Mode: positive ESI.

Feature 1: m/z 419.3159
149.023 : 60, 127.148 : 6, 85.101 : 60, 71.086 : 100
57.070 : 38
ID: Tentative formulas, best first: C26H43O4+ (93% of fragment height). The first would be C26H42O4 as [M+H]+. Assuming C26H43O4+: main product ions: 149.023 C8H5O3+, 127.148 C9H19+, 85.101 C6H13+, 71.086 C5H11+, 57.070 C4H9+. RT = 9.3 min

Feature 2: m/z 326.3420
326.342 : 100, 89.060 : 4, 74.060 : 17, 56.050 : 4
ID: Best ion formula, uncertain: C21H44NO+. RT = 9.4 min.
Peak formulas, by exact mass: m/z 56.050 C3H6N+ | m/z 74.060 C3H8NO+ | m/z 326.342 C21H44NO+ precursor

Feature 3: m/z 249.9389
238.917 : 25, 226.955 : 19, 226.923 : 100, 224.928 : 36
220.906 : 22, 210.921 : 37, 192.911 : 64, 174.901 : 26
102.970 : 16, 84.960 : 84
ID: Reads as inorganic or metal-containing ion. RT = 12.1 min

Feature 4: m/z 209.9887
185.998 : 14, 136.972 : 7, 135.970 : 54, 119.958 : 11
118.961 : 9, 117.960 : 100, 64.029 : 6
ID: Reads as inorganic or metal-containing ion. RT = 11.5 min

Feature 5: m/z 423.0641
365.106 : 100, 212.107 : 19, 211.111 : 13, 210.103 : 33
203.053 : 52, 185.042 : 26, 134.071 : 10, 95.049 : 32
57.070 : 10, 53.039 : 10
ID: Fragments with one fitting formula: 134.071 C7H8N3+, 95.049 C6H7O+, 57.070 C4H9+, 53.039 C4H5+. RT = 9.3 min

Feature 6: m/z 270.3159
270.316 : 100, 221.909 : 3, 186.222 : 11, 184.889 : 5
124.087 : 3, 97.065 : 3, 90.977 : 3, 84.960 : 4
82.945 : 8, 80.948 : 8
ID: The ion is C18H40N+. RT = 11.9 min

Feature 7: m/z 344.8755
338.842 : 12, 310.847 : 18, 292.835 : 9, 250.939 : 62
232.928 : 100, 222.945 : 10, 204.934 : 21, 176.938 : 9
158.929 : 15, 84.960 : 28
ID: Reads as inorganic or metal-containing ion. RT = 12.0 min

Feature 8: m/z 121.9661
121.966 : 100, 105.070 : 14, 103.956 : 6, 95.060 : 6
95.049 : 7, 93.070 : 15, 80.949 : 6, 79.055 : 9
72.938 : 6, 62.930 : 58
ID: Losses from the precursor: H2O to 103.956. RT = 9.1 min

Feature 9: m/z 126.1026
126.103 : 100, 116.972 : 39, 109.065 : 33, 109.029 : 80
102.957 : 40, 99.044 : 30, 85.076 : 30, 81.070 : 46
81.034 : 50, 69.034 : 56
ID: The ion is C6H12N3+. RT = 10.7 min

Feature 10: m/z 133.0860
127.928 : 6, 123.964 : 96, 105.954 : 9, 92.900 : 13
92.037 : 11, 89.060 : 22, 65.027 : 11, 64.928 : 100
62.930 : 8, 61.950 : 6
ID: Best ion formula, uncertain: C6H13O3+. Much of the strong signal is not assigned to this ion. RT = 9.5 min

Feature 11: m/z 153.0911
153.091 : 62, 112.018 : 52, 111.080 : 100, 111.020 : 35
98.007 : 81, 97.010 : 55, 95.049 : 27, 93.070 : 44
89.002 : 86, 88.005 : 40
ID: Best ion formula, uncertain: C9H13O2+. This spectrum alone may not be enough to confirm it. RT = 11.5 min

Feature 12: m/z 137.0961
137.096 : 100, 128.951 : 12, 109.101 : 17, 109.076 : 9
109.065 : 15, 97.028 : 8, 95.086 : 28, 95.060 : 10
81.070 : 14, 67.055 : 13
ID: The ion is C9H13O+. RT = 11.2 min

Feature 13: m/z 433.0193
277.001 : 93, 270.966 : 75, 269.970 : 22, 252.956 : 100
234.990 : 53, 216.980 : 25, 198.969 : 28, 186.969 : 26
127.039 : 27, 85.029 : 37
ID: Losses from the precursor: C6H10O5 to 270.966, C6H12O6 to 252.956. Fragments with one fitting formula: 127.039 C6H7O3+, 85.029 C4H5O2+. RT = 8.6 min

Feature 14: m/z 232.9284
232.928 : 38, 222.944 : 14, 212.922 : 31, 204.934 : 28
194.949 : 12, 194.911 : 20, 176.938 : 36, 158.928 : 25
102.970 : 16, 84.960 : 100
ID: Reads as inorganic or metal-containing ion. RT = 12.0 min

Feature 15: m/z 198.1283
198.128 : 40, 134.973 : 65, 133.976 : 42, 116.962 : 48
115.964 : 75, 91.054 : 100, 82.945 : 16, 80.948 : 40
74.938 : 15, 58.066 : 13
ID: The ion is C14H16N+. This scan alone may not settle the call. Much of the strong signal is not assigned to this ion. RT = 11.9 min

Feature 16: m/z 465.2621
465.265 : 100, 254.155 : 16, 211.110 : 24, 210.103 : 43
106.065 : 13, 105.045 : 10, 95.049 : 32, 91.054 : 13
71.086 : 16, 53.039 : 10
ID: Fragments with one fitting formula: 106.065 C7H8N+, 105.045 C6H5N2+, 95.049 C6H7O+, 91.054 C7H7+, 71.086 C5H11+, 53.039 C4H5+. RT = 9.0 min

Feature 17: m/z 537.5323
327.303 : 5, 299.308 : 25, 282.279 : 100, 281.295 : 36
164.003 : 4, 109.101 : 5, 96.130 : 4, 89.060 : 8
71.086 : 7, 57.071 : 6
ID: Fragments with one fitting formula: 109.101 C8H13+, 89.060 C4H9O2+, 71.086 C5H11+, 57.071 C4H9+. RT = 8.4 min

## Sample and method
Instrument: Q Exactive
Sample: run type: medium control
Study: Cheese culture extracts 20190516
